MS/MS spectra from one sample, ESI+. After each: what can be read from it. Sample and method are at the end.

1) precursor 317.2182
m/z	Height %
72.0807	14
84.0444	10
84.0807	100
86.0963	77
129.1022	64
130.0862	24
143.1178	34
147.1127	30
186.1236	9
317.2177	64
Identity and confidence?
Tentatively isoleucylglycyllysine, CCC(C)C(N)C(=O)NCC(=O)NC(CCCCN)C(=O)O or a related isomer (C14H28N4O4, [M+H]+). Class: Polypeptides. Estimated probability 0.51. tR 66 s.
Assigned peaks: 317.2177: C14H29N4O4+ (precursor) | 186.1236: C8H16N3O2+ | 147.1127: C6H15N2O2+ | 143.1178: C7H15N2O+ | 130.0862: C6H12NO2+ | 129.1022: C6H13N2O+ | 86.0963: C5H12N+ | 84.0807: C5H10N+ | 84.0444: C4H6NO+ | 72.0807: C4H10N+
Ranked candidates for C14H28N4O4 [M+H]+: leucylglycyllysine, CC(C)CC(N)C(=O)NCC(=O)NC(CCCCN)C(=O)O 0.09 | isoleucylglycyllysine, CCC(C)C(N)C(=O)NCC(=O)NC(CCCCN)C(=O)O 0.07 | glycylisoleucyllysine, CCC(C)C(NC(=O)CN)C(=O)NC(CCCCN)C(=O)O 0.04 | not listed 0.80

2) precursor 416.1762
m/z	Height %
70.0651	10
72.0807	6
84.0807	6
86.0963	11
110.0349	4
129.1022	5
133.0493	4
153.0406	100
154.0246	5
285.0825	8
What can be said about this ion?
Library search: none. No formula scored well. Fragments with one fitting formula: 86.0963 C5H12N+, 84.0807 C5H10N+, 72.0807 C4H10N+, 70.0651 C4H8N+. tR 75 s.

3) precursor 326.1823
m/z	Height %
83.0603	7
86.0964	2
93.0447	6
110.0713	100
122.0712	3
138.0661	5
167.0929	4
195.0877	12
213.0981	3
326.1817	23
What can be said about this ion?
Likely formula C14H23N5O4 ([M+H]+, ion C14H24N5O4+). Class: Polypeptides. Estimated probability 1.00. tR 92 s.
Assigned peaks: 326.1817: C14H24N5O4+ (precursor) | 195.0877: C8H11N4O2+ | 138.0661: C6H8N3O+ | 110.0713: C5H8N3+ | 93.0447: C5H5N2+ | 83.0603: C4H7N2+
Ranked candidates for C14H23N5O4 [M+H]+: CC(C)CC(NC(=O)CNC(=O)C(N)Cc1cnc[nH]1)C(=O)O 0.06 | CCC(C)C(NC(=O)CNC(=O)C(N)Cc1cnc[nH]1)C(=O)O 0.05 | not listed 0.89

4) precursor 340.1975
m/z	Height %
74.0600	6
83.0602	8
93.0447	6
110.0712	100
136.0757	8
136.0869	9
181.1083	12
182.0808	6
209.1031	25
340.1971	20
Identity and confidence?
Tentatively CC(C)CC(N)C(=O)NC(Cc1cnc[nH]1)C(=O)NC(C)C(=O)O or a related isomer (C15H25N5O4, [M+H]+). Class: Polypeptides. Estimated probability 0.51. tR 96 s.
Assigned peaks: 340.1971: C15H26N5O4+ (precursor) | 209.1031: C9H13N4O2+ | 182.0808: C9H12NO3+ | 181.1083: C8H13N4O+ | 136.0869: C7H10N3+ | 136.0757: C8H10NO+ | 110.0712: C5H8N3+ | 93.0447: C5H5N2+ | 83.0602: C4H7N2+ | 74.0600: C3H8NO+

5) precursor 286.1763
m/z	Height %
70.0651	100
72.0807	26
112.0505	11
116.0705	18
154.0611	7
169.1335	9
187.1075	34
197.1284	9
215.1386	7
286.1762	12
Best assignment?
Tentatively Val-Pro-Ala, CC(NC(=O)C1CCCN1C(=O)C(N)C(C)C)C(=O)O or a related isomer (C13H23N3O4, [M+H]+). Estimated probability 0.50. tR 97 s.
Assigned peaks: 286.1762: C13H24N3O4+ (precursor) | 215.1386: C10H19N2O3+ (loss of C3H5NO) | 197.1284: C10H17N2O2+ (loss of C3H7NO2) | 187.1075: C8H15N2O3+ (loss of C5H9NO) | 169.1335: C9H17N2O+ | 154.0611: C6H8N3O2+ | 116.0705: C5H10NO2+ | 112.0505: C4H6N3O+ | 72.0807: C4H10N+ | 70.0651: C4H8N+

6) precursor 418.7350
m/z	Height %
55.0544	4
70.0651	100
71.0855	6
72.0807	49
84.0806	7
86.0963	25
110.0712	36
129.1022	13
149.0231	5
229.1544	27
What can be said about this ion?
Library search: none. No formula scored well. Fragments with one fitting formula: 129.1022 C6H13N2O+, 110.0712 C5H8N3+, 86.0963 C5H12N+, 84.0806 C5H10N+, 72.0807 C4H10N+, 71.0855 C5H11+, 70.0651 C4H8N+. Often a marker: 110.0712 (histidine immonium), 86.0963 (leucine or isoleucine immonium), 70.0651 (proline immonium); isomers are possible. tR 226 s.

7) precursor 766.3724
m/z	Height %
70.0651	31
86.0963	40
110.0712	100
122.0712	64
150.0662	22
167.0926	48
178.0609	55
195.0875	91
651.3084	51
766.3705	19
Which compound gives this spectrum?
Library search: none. No formula scored well. Fragments with one fitting formula: 167.0926 C7H11N4O+, 122.0712 C6H8N3+, 110.0712 C5H8N3+, 86.0963 C5H12N+, 70.0651 C4H8N+. Often a marker: 110.0712 (histidine immonium), 86.0963 (leucine or isoleucine immonium), 70.0651 (proline immonium); isomers are possible. tR 229 s.

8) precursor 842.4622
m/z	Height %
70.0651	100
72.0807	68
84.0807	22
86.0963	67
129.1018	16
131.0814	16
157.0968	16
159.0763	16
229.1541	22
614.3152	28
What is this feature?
Best ion formula, uncertain: C37H64N9O13+. Estimated probability 0.56. tR 262 s.
Assigned peaks: 229.1541: C11H21N2O3+ | 159.0763: C6H11N2O3+ | 157.0968: C7H13N2O2+ | 131.0814: C5H11N2O2+ | 129.1018: C6H13N2O+ | 86.0963: C5H12N+ | 84.0807: C5H10N+ | 72.0807: C4H10N+ | 70.0651: C4H8N+

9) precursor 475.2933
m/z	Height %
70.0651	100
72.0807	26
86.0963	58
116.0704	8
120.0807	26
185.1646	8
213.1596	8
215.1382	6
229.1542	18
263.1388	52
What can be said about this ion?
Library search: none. No formula scored well. Fragments with one fitting formula: 120.0807 C8H10N+, 116.0704 C5H10NO2+, 86.0963 C5H12N+, 72.0807 C4H10N+, 70.0651 C4H8N+. Often a marker: 120.0807 (phenylalanine immonium), 86.0963 (leucine or isoleucine immonium), 70.0651 (proline immonium); isomers are possible. tR 273 s.

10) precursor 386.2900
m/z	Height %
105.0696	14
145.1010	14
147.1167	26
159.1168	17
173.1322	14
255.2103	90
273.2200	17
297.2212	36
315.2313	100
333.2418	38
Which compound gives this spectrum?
Tentatively Beta-Cortol, CC12CCC(O)CC1CCC1C2C(O)CC2(C)C1CCC2(O)C(O)CO (C21H36O5, [M+NH4]+). Estimated probability 0.69. tR 302 s.
Assigned peaks: 333.2418: C21H33O3+ (loss of 2 H2O + NH3) | 315.2313: C21H31O2+ (loss of H9NO3) | 297.2212: C21H29O+ (loss of H11NO4) | 273.2200: C19H29O+ | 255.2103: C19H27+ | 173.1322: C13H17+ | 159.1168: C12H15+ | 147.1167: C11H15+ | 145.1010: C11H13+ | 105.0696: C8H9+
Ranked candidates for C21H36O5 [M+NH4]+: Beta-Cortol, CC12CCC(O)CC1CCC1C2C(O)CC2(C)C1CCC2(O)C(O)CO 0.69 | CC12CCC(O)CC1C(O)CC1C2CCC2(C)C1CCC2(O)C(O)CO 0.08 | CC12CCC(O)CC1CCC1C2CC(O)C2(C)C1CCC2(O)C(O)CO 0.05 | not listed 0.18

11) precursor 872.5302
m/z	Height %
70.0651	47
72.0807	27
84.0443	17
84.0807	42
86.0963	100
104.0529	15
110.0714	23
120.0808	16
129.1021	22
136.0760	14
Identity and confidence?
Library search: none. No formula scored well. Fragments with one fitting formula: 136.0760 C8H10NO+, 129.1021 C6H13N2O+, 120.0808 C8H10N+, 110.0714 C5H8N3+, 86.0963 C5H12N+, 84.0807 C5H10N+, 84.0443 C4H6NO+, 72.0807 C4H10N+, 70.0651 C4H8N+. Often a marker: 120.0808 (phenylalanine immonium), 110.0714 (histidine immonium), 86.0963 (leucine or isoleucine immonium); isomers are possible. tR 305 s.

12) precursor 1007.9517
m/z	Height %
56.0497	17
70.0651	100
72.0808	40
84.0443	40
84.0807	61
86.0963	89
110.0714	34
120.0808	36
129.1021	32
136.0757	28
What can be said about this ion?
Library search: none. No formula scored well. Fragments with one fitting formula: 136.0757 C8H10NO+, 129.1021 C6H13N2O+, 120.0808 C8H10N+, 110.0714 C5H8N3+, 86.0963 C5H12N+, 84.0807 C5H10N+, 84.0443 C4H6NO+, 72.0808 C4H10N+, 70.0651 C4H8N+, 56.0497 C3H6N+. Often a marker: 136.0757 (tyrosine immonium), 120.0808 (phenylalanine immonium), 110.0714 (histidine immonium); isomers are possible. tR 313 s.

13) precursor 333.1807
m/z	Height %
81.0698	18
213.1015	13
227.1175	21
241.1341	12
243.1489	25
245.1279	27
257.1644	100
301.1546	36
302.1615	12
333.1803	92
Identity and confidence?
Likely formula C18H24N2O4 ([M+H]+, ion C18H25N2O4+). Estimated probability 0.79. tR 317 s.
Assigned peaks: 333.1803: C18H25N2O4+ (precursor) | 302.1615: C17H22N2O3+• | 301.1546: C17H21N2O3+ (loss of CH4O) | 257.1644: C16H21N2O+ (loss of C2H4O3) | 245.1279: C14H17N2O2+ (loss of C4H8O2) | 243.1489: C15H19N2O+ (loss of C3H6O3) | 241.1341: C15H17N2O+ (loss of C3H8O3) | 227.1175: C14H15N2O+ | 213.1015: C13H13N2O+ | 81.0698: C6H9+

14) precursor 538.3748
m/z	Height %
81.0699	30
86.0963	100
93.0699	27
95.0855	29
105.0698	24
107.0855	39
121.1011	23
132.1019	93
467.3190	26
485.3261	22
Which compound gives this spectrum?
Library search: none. Ranked ion formulas (unconfirmed): C30H52NO7+ 0.59. The first would be C30H51NO7 as [M+H]+. Assuming C30H52NO7+: fragments: 485.3261 C30H45O5+, 132.1019 C6H14NO2+, 121.1011 C9H13+, 107.0855 C8H11+, 105.0698 C8H9+, 95.0855 C7H11+, 93.0699 C7H9+, 86.0963 C5H12N+, 81.0699 C6H9+. tR 350 s.

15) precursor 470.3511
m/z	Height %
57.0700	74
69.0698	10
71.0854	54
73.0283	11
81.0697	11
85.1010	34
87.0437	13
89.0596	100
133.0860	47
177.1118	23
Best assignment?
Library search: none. No formula scored well. Fragments with one fitting formula: 133.0860 C6H13O3+, 89.0596 C4H9O2+, 87.0437 C4H7O2+, 85.1010 C6H13+, 81.0697 C6H9+, 73.0283 C3H5O2+, 71.0854 C5H11+, 69.0698 C5H9+, 57.0700 C4H9+. Often a marker: 133.0860 (polyethylene glycol unit), 89.0596 (polyethylene glycol unit); isomers are possible. tR 491 s.

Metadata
Organism or sample type: Mus musculus
Mass spectrometer: Q Exactive
Dataset: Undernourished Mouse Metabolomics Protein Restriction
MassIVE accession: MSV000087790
